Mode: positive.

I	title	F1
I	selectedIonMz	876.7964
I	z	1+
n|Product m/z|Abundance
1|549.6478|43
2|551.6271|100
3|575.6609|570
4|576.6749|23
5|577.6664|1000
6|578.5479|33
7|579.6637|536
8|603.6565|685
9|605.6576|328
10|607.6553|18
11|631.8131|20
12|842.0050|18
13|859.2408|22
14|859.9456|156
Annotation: Tentative composition C55H106NO6+. Observed at 71.2 min.

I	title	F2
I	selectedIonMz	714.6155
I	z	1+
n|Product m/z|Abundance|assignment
1|95.0851|881|C7H11+
2|107.0851|496|C8H11+
3|109.1011|1000|C8H13+
4|111.1167|352|C8H15+
5|121.1013|415|C9H13+
6|123.1164|546|C9H15+
7|125.0957|501|C8H13O+
8|135.1164|426|C10H15+
9|137.1320|400|C10H17+
10|149.1312|336|
11|161.1321|414|C12H17+
12|369.3513|600|C27H45+
13|582.6415|495|
14|583.6425|509|
Annotation: Tentative composition C49H80NO2+. Observed at 71.0 min.

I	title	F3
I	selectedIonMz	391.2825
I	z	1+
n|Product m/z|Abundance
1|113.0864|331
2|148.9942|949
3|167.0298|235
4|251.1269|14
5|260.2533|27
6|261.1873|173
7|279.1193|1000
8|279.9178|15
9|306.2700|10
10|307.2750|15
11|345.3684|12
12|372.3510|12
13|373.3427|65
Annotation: Likely siloxane background ion. This scan alone may not settle the call. Observed at 71.3 min.

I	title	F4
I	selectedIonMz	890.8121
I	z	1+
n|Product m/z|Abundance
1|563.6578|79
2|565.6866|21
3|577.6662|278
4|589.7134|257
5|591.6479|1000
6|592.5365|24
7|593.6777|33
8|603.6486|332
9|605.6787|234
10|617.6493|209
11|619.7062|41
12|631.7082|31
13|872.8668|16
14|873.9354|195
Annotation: Tentative composition C56H108NO6+. This scan alone may not settle the call. Observed at 71.2 min.

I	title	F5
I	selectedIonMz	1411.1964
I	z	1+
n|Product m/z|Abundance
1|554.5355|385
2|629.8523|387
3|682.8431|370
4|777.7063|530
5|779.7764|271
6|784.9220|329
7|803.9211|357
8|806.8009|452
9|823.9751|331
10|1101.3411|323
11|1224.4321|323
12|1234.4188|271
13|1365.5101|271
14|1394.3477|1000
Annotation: Tentative composition C98H156NO4+. This ion alone may not settle the call. Some main peaks are unassigned, so the spectrum may be mixed. Observed at 71.1 min.

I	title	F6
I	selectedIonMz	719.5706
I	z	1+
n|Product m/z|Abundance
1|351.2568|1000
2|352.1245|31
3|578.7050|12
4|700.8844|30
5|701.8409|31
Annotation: Tentative composition C49H76NaO2+. This ion alone may not settle the call. Some main peaks are unassigned, so the spectrum may be mixed. Observed at 71.1 min.

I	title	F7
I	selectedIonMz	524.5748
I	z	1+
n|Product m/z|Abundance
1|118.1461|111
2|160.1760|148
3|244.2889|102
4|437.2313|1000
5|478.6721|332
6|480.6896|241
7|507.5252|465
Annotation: Ion formula C35H74NO+; adduct and structure open. This scan alone may not settle the call. Observed at 71.3 min.

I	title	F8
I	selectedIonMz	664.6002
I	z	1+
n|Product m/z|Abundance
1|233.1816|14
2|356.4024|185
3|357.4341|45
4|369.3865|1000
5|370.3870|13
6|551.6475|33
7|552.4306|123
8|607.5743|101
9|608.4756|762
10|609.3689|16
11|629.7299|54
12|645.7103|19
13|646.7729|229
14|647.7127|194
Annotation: Tentative composition C45H78NO2+. This scan alone may not settle the call. Some main peaks are unassigned, so the spectrum may be mixed. Observed at 71.3 min.

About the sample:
Source: Homo sapiens
Acquired on: LTQ Orbitrap Velos
Time: 48 h
Method: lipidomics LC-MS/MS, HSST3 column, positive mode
Treatment: icMERS-CoV infection
Material: primary lung fibroblasts
Project: Primary human fibroblasts Lipidome response to an icMERS coronavirus (GNPS)
Tags: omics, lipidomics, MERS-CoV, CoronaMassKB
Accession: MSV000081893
